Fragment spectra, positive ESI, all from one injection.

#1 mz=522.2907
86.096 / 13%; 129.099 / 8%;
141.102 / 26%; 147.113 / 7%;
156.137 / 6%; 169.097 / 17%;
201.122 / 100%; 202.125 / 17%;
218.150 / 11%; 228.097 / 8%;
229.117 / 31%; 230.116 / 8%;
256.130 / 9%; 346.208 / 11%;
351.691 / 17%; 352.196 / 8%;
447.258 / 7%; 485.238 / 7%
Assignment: Small ions: 169.097 C8H13N2O2+, 86.096 C5H12N+. RT = 3.4 min

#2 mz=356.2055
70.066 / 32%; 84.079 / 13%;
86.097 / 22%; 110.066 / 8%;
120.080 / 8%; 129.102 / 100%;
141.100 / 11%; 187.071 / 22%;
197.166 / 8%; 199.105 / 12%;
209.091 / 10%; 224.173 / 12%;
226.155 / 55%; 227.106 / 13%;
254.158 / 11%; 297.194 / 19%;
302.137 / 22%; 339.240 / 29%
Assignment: Small ions: 120.080 C8H10N+. RT = 3.0 min

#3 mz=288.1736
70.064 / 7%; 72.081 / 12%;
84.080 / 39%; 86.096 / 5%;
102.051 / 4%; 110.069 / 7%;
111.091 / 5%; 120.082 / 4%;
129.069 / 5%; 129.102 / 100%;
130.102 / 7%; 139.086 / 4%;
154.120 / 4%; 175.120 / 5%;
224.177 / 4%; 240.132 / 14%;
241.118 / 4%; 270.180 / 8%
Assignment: Small ions: 129.102 C6H13N2O+, 111.091 C6H11N2+, 86.096 C5H12N+, 84.080 C5H10N+, 70.064 C4H8N+. RT = 0.6 min

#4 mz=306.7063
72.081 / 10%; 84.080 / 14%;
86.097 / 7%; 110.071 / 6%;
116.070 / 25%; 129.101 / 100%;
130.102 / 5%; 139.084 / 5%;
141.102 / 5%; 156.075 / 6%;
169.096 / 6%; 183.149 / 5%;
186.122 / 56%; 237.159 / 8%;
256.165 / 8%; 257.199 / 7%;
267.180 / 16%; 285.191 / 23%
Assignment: Small ions: 84.080 C5H10N+, 72.081 C4H10N+. RT = 3.2 min

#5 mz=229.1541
70.065 / 14% "C4H8N+"; 96.080 / 3%;
98.060 / 3%; 110.070 / 9%;
111.072 / 1%; 114.054 / 9% "C5H8NO2+";
114.091 / 4% "C6H12NO+"; 116.068 / 3%;
122.071 / 2%; 124.075 / 6% "C7H10NO+";
126.090 / 2%; 129.104 / 1%;
130.086 / 1%; 142.085 / 100% "C7H12NO2+";
143.089 / 7%; 156.077 / 2%;
170.082 / 4%; 229.154 / 77% "precursor"
Assignment: [M]+ of C11H21N2O3; best candidate, uncertain: Tmap, CC(C(=O)N1CCCC1C(=O)[O-])[N+](C)(C)C. Confidence 0.68. RT = 0.4 min.
Candidates, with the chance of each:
- Tmap, CC(C(=O)N1CCCC1C(=O)[O-])[N+](C)(C)C as [M]+ 0.68
- C[N+](C)(C)CCC(=O)N1CCCC1C(=O)O as [M]+ (in silico) 0.03
- something else 0.29

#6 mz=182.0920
93.041 / 2%; 95.060 / 20% "C5H7N2+";
96.067 / 3%; 107.060 / 3%;
108.068 / 11% "C6H8N2+•"; 109.076 / 7% "C6H9N2+";
110.073 / 5%; 111.056 / 5%;
121.061 / 4%; 122.071 / 8% "C6H8N3+";
123.077 / 3%; 136.086 / 100% "C7H10N3+";
137.088 / 8%; 138.101 / 2%;
182.093 / 5% "precursor"
Assignment: Ion formula probably C8H12N3O2+. Confidence 0.75. RT = 0.5 min

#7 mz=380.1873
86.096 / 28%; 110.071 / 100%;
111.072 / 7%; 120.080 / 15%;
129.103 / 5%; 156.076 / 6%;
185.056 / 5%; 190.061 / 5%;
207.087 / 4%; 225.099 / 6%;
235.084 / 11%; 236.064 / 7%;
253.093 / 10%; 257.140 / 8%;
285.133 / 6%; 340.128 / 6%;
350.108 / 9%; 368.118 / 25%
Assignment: Small ions: 156.076 C6H10N3O2+, 120.080 C8H10N+, 110.071 C5H8N3+, 86.096 C5H12N+. RT = 3.8 min

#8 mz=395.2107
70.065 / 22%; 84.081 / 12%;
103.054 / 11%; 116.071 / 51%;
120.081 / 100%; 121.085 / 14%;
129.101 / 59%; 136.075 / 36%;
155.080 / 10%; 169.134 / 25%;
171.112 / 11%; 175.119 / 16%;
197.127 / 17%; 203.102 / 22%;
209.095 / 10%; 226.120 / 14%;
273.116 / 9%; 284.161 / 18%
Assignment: Small ions: 169.134 C9H17N2O+, 120.081 C8H10N+, 116.071 C5H10NO2+, 103.054 C8H7+, 70.065 C4H8N+. RT = 3.1 min

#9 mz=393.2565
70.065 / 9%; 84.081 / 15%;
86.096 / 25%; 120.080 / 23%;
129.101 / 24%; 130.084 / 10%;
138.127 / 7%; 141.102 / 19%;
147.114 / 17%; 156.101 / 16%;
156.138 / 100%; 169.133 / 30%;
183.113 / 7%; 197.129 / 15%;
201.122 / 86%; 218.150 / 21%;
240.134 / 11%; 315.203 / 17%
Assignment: Small ions: 169.133 C9H17N2O+, 156.138 C9H18NO+, 156.101 C8H14NO2+, 138.127 C9H16N+, 120.080 C8H10N+, 86.096 C5H12N+, 84.081 C5H10N+, 70.065 C4H8N+. RT = 3.8 min

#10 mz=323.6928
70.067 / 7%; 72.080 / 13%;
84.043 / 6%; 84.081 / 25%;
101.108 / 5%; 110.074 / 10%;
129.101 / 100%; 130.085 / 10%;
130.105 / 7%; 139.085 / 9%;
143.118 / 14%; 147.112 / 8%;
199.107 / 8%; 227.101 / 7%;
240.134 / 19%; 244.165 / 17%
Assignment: Small ions: 72.080 C4H10N+. RT = 0.8 min

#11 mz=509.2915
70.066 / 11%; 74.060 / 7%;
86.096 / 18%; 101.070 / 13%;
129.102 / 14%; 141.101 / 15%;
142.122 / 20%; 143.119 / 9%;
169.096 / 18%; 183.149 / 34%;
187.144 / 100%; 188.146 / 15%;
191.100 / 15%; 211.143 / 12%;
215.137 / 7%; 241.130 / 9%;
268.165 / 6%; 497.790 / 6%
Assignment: Small ions: 129.102 C6H13N2O+, 101.070 C4H9N2O+, 86.096 C5H12N+, 74.060 C3H8NO+, 70.066 C4H8N+. RT = 3.4 min

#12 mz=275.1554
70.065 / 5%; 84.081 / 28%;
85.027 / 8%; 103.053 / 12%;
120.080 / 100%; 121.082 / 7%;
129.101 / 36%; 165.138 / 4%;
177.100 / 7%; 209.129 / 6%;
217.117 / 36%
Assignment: Small ions: 120.080 C8H10N+, 84.081 C5H10N+, 70.065 C4H8N+. RT = 0.9 min

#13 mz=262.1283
84.045 / 10%; 84.080 / 6% "C5H10N+";
85.028 / 26% "C4H5O2+"; 86.096 / 78% "C5H12N+";
87.102 / 4%; 103.039 / 4%;
110.070 / 11%; 111.090 / 3%;
129.101 / 6%; 130.050 / 12% "C5H8NO3+";
132.071 / 5%; 132.102 / 100% "C6H14NO2+";
133.105 / 7%; 136.047 / 4%;
144.103 / 10%; 145.049 / 4%;
215.140 / 3%; 262.129 / 8% "precursor"
Assignment: Ion formula probably C11H20NO6+. Confidence 0.62. RT = 0.4 min

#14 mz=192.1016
106.062 / 5%; 107.050 / 10%;
108.080 / 25% "C7H10N+"; 122.058 / 15%;
134.059 / 34% "C8H8NO+"; 135.043 / 8%;
139.063 / 5% "C7H9NO2+•"; 149.081 / 7%;
150.091 / 53% "C9H12NO+"; 151.097 / 4%;
164.070 / 8% "C9H10NO2+"; 174.092 / 5%;
181.073 / 22%; 192.102 / 100% "precursor"
Assignment: Ion formula C11H14NO2+; adduct and structure open. This scan alone may not settle the call. Confidence 0.96. RT = 2.7 min

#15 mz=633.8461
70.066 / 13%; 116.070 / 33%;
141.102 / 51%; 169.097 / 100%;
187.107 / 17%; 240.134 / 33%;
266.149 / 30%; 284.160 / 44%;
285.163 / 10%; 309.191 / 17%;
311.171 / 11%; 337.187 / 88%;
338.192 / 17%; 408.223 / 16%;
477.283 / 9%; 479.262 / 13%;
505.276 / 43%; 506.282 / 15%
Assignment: Small ions: 116.070 C5H10NO2+, 70.066 C4H8N+. RT = 3.5 min

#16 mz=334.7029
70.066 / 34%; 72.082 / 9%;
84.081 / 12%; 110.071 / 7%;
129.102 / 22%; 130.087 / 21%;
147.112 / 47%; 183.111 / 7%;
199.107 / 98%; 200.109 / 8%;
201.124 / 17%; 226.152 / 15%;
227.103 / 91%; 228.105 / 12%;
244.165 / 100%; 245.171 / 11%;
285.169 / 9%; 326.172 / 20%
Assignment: Small ions: 84.081 C5H10N+, 70.066 C4H8N+. RT = 2.9 min

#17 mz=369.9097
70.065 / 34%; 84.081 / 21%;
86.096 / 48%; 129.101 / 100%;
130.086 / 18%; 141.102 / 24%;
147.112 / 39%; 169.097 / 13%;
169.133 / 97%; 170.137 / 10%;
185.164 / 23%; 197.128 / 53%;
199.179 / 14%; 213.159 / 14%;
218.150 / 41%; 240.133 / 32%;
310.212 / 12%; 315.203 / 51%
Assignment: Small ions: 147.112 C6H15N2O2+, 141.102 C7H13N2O+, 130.086 C6H12NO2+, 86.096 C5H12N+, 84.081 C5H10N+, 70.065 C4H8N+. RT = 3.6 min

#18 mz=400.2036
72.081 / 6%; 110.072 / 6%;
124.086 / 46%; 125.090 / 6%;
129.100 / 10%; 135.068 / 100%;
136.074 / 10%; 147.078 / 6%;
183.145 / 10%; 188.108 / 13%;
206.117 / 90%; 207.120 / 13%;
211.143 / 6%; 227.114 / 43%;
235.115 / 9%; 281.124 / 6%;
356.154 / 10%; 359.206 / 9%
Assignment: Small ions: 124.086 C6H10N3+, 72.081 C4H10N+. RT = 3.0 min

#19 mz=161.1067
91.055 / 4%; 103.052 / 3%;
115.055 / 16% "C9H7+"; 116.058 / 6%;
117.066 / 16%; 118.071 / 2%;
127.054 / 4%; 128.051 / 3%;
132.081 / 3%; 143.073 / 37% "C10H9N+•";
144.080 / 100% "C10H10N+"; 145.082 / 9%;
155.060 / 6%
Assignment: Likely Tryptamine, NCCc1c[nH]c2ccccc12 (C10H12N2, [M+H]+). Likely class: Indoles and derivatives. Confidence 0.83. RT = 1.3 min.
Candidates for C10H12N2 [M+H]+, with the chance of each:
- Tryptamine, NCCc1c[nH]c2ccccc12 0.83
- something else 0.17

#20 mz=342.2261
70.066 / 14% "C4H8N+"; 72.081 / 10% "C4H10N+";
84.081 / 13% "C5H10N+"; 86.096 / 8% "C5H12N+";
116.070 / 29% "C5H10NO2+"; 120.080 / 13% "C8H10N+";
129.102 / 100%; 130.105 / 7%;
141.102 / 7%; 143.118 / 32%;
169.097 / 8%; 171.112 / 7%;
183.150 / 10%; 186.124 / 60%;
187.127 / 7%; 256.165 / 10%;
267.181 / 13% "C15H25NO3+•"; 285.193 / 21%
Assignment: Ion formula probably C18H32NO5+. The call may need more than this one scan. Confidence 0.55. RT = 3.4 min

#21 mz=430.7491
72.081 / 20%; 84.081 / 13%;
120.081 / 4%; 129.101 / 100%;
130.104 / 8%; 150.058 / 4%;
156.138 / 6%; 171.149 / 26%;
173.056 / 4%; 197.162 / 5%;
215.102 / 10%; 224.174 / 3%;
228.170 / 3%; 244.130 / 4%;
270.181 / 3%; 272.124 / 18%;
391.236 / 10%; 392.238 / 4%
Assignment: Small ions: 171.149 C9H19N2O+, 84.081 C5H10N+, 72.081 C4H10N+. RT = 3.8 min

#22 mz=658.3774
141.102 / 13% "C7H13N2O+"; 169.098 / 33%;
170.100 / 5%; 177.087 / 5%;
189.088 / 11% "C8H9N6+"; 199.178 / 8%;
227.174 / 6% "C12H23N2O2+"; 228.096 / 5% "C9H14N3O4+";
256.129 / 20%; 264.120 / 9% "C10H14N7O2+";
339.167 / 10%; 357.177 / 5%;
396.191 / 7%; 414.199 / 8%;
432.209 / 100%; 433.212 / 17%;
434.217 / 5%; 658.379 / 6% "precursor"
Assignment: Likely formula C29H51N7O10 ([M+H]+, ion C29H52N7O10+). Likely class: Polypeptides. Confidence 0.88. RT = 3.0 min

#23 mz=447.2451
86.096 / 62% "C5H12N+"; 87.100 / 4%;
129.102 / 2%; 141.103 / 5%;
156.101 / 4%; 157.132 / 3%;
173.129 / 2%; 183.114 / 12%;
184.096 / 4%; 201.123 / 100% "C9H17N2O3+";
202.126 / 9%; 219.134 / 12% "C9H19N2O4+";
229.118 / 48% "C10H17N2O4+"; 230.121 / 4%;
298.143 / 1%; 316.150 / 4% "C13H22N3O6+";
334.161 / 1%; 342.203 / 2%
Assignment: [M+H]+ of C19H34N4O8; a weak lead is Asp-Leu-Leu-Ser, CC(C)CC(NC(=O)C(N)CC(=O)O)C(=O)NC(CC(C)C)C(=O)NC(CO)C(=O)O or something close to it. Likely class: Polypeptides. Confidence 0.52. RT = 3.0 min

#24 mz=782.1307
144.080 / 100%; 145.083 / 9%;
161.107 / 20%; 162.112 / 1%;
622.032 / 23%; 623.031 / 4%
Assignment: Small ions: 161.107 C10H13N2+, 144.080 C10H10N+. RT = 1.2 min

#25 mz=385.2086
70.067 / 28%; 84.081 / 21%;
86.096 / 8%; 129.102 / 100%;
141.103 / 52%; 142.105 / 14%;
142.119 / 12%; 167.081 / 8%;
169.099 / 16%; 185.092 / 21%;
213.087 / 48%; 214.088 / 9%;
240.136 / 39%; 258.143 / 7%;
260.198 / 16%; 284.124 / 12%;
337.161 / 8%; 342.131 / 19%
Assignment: Small ions: 167.081 C8H11N2O2+, 86.096 C5H12N+, 84.081 C5H10N+. RT = 2.8 min

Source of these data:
Source given for the study: food metagenome
Acquired on: maXis
Study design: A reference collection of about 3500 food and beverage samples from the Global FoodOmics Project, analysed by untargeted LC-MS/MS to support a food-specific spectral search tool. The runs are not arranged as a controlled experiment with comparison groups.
Extract: ethanol
Method: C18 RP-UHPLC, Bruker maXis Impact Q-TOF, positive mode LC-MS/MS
Material: food and beverage
Project: Global Foodomics dataset 3500
Keywords: food
